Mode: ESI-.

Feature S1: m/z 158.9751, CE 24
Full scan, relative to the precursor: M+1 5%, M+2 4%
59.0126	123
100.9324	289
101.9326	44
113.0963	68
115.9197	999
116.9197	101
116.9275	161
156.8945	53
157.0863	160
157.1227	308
Likely inorganic or metal-containing ion. (p = 0.80). Retention 981 s.

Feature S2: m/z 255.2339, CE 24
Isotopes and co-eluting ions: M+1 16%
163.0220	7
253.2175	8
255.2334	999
Tentative composition C16H31O2-. This scan alone may not settle the call. Retention 982 s.

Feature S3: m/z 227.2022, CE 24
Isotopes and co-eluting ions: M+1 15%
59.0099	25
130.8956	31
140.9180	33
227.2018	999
Tentative composition C14H27O2-. This scan alone may not settle the call. Retention 974 s.

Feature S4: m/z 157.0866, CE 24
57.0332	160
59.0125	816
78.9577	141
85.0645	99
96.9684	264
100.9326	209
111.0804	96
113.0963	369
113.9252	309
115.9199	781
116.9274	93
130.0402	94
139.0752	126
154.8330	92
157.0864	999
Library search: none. No confident formula. Precursor loses CO2 to 113.0963. The spectrum may be mixed. Retention 975 s.

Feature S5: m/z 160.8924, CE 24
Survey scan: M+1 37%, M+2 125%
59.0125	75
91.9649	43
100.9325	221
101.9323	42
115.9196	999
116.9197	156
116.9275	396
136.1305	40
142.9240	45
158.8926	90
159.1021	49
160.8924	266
Likely inorganic or metal-containing ion. (p = 0.80). Retention 982 s.

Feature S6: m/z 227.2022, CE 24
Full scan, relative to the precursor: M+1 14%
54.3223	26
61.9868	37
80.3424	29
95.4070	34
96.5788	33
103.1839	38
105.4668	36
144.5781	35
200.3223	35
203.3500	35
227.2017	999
Tentative composition C14H27O2-. This scan alone may not settle the call. Retention 985 s.

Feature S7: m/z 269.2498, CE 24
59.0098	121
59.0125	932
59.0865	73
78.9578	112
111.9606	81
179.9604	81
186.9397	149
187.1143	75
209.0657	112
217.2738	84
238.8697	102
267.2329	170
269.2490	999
Tentative composition C17H33O2-. The spectrum may be mixed. Retention 982 s.

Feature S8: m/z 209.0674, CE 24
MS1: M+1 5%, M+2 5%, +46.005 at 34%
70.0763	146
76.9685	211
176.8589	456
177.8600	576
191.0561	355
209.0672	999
Likely inorganic or metal-containing ion. (p = 0.80). Retention 979 s.

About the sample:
Sample origin: Homo sapiens
Acquired on: Thermo Q Exactive Orbitrap
Material: cultured cells
Strain: mobilized peripheral blood CD34+ cells
Sample: group: mPB-CD34+; chromatography: Reversed phase; ACQUITY UPLC HSS T3 (150 x 2.1mm,1.8um)
Study: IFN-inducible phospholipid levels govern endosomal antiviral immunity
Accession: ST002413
